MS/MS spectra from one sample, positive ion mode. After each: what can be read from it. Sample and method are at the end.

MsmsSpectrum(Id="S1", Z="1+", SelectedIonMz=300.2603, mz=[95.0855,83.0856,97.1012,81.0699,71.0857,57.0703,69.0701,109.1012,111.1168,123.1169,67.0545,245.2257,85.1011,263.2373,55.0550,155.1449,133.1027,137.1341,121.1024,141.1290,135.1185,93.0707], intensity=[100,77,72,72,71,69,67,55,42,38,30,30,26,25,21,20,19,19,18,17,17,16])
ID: Best ion formula, uncertain: C18H35O3+. What was isolated is the M+1 isotope of that ion. (p = 0.84). Retention time: 5.4 min.

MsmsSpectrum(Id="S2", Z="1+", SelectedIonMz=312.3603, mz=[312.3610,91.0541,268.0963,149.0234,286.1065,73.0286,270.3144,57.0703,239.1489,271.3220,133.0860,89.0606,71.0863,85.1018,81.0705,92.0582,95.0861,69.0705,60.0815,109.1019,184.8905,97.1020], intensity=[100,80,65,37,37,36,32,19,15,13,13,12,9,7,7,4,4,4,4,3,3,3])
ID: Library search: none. No formula scored well. Neutral losses: C3H6 to 270.3144. Retention time: 5.5 min.

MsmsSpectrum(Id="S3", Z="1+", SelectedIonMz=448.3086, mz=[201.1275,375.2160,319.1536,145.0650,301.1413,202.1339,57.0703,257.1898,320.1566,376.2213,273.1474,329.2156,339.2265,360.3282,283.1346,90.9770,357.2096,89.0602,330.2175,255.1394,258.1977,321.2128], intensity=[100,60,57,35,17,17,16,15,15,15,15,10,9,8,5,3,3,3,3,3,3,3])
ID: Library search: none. Candidate ion formulas, none certain: C26H42NO5+ 0.12. Retention time: 5.5 min.

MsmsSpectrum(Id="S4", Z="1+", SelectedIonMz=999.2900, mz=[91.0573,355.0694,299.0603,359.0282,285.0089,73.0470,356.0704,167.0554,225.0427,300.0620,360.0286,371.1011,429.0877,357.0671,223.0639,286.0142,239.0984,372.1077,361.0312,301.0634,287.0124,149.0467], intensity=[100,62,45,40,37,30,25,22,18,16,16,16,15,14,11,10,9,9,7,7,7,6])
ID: Reads as siloxane background ion. (p = 0.95). Retention time: 5.6 min.

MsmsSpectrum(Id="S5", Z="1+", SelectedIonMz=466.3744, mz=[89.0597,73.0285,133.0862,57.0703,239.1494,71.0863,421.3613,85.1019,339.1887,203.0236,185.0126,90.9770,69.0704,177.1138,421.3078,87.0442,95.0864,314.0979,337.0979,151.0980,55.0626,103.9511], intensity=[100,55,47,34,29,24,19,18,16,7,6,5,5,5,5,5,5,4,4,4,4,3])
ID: Likely formula C24H48O7 ([M+NH4]+, ion C24H52NO7+). A better scan would help confirm this. (p = 0.92). Retention time: 5.7 min.
Fragment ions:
239.1494 C10H23O6+
95.0864 C7H11+
87.0442 C4H7O2+
85.1019 C6H13+
73.0285 C3H5O2+
71.0863 C5H11+
69.0704 C5H9+
57.0703 C4H9+
Structure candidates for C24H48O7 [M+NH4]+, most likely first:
CCCCCCCCCCCCCC(=O)OCCOCCOCCOCCOCCO 0.31
none of these 0.69

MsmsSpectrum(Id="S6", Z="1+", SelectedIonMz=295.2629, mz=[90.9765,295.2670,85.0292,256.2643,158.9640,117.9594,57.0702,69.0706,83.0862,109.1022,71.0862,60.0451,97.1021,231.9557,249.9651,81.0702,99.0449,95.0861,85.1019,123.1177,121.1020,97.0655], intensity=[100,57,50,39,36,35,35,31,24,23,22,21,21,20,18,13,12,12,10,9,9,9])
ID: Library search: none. No formula scored well. Retention time: 5.7 min.

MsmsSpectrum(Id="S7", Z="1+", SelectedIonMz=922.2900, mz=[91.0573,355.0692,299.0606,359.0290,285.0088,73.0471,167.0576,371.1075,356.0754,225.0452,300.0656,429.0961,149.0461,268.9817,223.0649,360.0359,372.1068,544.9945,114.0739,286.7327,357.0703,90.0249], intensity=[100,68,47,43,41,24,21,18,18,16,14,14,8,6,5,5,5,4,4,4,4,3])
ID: Reads as siloxane background ion. (p = 0.95). Retention time: 5.7 min.

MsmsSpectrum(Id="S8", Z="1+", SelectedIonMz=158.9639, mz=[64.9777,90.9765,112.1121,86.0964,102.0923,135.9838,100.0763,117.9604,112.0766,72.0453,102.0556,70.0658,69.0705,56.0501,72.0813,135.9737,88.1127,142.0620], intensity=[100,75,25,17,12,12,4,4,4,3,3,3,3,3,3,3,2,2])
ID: Reads as inorganic or metal-containing ion. A better scan would help confirm this. (p = 0.76). Retention time: 5.7 min.

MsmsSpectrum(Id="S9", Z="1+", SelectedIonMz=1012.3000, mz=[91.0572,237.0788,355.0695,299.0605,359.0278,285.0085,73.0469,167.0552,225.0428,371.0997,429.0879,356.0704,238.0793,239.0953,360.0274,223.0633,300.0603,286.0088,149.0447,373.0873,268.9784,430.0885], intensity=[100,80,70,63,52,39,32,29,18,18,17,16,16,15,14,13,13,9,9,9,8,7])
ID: Reads as siloxane background ion. (p = 0.95). Retention time: 5.8 min.

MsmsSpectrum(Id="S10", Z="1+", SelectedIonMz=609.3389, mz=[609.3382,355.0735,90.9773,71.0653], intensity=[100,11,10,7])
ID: Reads as siloxane background ion. A better scan would help confirm this. (p = 0.93). Retention time: 5.8 min.

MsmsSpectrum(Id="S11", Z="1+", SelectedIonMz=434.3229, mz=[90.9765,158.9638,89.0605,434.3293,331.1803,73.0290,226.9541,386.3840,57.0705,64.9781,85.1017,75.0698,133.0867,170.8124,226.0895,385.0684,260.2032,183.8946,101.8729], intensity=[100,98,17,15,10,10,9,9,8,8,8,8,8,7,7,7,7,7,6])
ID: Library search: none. No formula scored well. Retention time: 5.8 min.

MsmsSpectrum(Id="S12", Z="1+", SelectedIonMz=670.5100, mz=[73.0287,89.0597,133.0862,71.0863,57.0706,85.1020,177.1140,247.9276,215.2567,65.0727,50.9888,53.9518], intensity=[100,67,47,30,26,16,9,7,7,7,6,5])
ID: Likely formula C34H68O11 ([M+NH4]+, ion C34H72NO11+). (p = 0.76). Retention time: 5.8 min.
Fragment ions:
133.0862 C6H13O3+
89.0597 C4H9O2+
85.1020 C6H13+
73.0287 C3H5O2+
71.0863 C5H11+
57.0706 C4H9+

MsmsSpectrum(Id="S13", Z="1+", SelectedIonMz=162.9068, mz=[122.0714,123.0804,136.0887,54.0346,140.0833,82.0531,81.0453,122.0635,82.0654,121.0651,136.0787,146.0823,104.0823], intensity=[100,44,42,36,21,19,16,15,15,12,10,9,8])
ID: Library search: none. No formula scored well. Retention time: 5.8 min.

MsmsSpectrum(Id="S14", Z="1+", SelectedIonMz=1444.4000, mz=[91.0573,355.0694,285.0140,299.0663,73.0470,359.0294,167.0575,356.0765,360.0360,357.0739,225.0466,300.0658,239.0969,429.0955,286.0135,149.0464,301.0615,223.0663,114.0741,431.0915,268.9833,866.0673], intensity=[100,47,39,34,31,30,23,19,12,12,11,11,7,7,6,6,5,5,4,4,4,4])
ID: Reads as siloxane background ion. (p = 0.95). Retention time: 5.8 min.

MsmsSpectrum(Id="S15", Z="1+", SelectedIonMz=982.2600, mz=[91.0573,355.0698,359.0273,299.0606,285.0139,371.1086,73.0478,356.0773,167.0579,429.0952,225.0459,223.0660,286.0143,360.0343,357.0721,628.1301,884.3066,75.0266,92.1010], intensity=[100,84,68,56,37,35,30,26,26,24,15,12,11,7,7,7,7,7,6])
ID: Reads as siloxane background ion. (p = 0.95). Retention time: 5.8 min.

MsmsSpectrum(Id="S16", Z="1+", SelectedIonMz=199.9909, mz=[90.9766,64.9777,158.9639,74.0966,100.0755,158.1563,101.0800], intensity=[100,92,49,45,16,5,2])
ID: Reads as inorganic or metal-containing ion. (p = 0.80). Retention time: 5.9 min.

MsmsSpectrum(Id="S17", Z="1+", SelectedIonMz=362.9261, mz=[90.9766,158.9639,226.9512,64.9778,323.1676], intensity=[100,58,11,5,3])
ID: Probably not a sample metabolite as such: salt cluster ion, C5H5O10Na6+. (p = 0.94). Retention time: 5.9 min.

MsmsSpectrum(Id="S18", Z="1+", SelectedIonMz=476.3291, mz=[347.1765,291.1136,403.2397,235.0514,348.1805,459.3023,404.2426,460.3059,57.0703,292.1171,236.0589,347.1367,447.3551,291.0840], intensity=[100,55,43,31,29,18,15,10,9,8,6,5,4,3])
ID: Tentatively bis(2,4-ditert-butylphenyl) hydrogen phosphite, CC(C)(C)c1ccc(OP(O)Oc2ccc(C(C)(C)C)cc2C(C)(C)C)c(C(C)(C)C)c1 (C28H43O3P, [M+NH4]+). Likely class: Benzene and substituted derivatives. (p = 0.59). Retention time: 5.9 min.
Fragment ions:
459.3023 C28H44O3P+ (NH3 lost)
403.2397 C24H36O3P+ (C4H11N lost)
347.1765 C20H28O3P+ (C8H19N lost)
291.1136 C16H20O3P+ (C12H27N lost)
235.0514 C12H12O3P+
57.0703 C4H9+
Structure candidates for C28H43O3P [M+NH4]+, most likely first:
bis(2,4-ditert-butylphenyl) hydrogen phosphite, CC(C)(C)c1ccc(OP(O)Oc2ccc(C(C)(C)C)cc2C(C)(C)C)c(C(C)(C)C)c1 0.59
none of these 0.41

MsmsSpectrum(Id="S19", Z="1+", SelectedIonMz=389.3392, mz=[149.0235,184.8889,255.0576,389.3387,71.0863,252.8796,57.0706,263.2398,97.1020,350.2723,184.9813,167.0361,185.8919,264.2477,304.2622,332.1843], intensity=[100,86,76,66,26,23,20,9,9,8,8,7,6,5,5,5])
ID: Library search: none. No formula scored well. Retention time: 6.0 min.

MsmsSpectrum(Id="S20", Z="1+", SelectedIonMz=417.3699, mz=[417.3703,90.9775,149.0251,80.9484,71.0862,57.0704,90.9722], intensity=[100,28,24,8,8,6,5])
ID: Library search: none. No formula scored well. Retention time: 6.1 min.

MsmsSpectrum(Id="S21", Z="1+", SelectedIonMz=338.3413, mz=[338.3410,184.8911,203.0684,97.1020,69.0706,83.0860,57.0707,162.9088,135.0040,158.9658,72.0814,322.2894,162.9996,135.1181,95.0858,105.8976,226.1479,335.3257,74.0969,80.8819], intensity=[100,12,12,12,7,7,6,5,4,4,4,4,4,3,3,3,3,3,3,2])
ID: Composition C22H44NO+; not identified further. A better scan would help confirm this. Retention time: 6.2 min.

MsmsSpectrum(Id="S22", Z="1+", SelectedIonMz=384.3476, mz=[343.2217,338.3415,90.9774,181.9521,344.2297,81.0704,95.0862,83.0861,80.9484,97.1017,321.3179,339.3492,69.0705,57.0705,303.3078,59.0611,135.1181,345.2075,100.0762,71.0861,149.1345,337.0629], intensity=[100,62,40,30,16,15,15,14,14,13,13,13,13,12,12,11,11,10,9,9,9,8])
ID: Best ion formula, uncertain: C23H46NO3+. Some main peaks are unassigned, so the spectrum may be mixed. Retention time: 6.5 min.

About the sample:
MS platform: Q Exactive
Run type: blank
Method: C18 RP-UHPLC, positive mode, Q Exactive
Dataset: ONR HumanStudy
Repository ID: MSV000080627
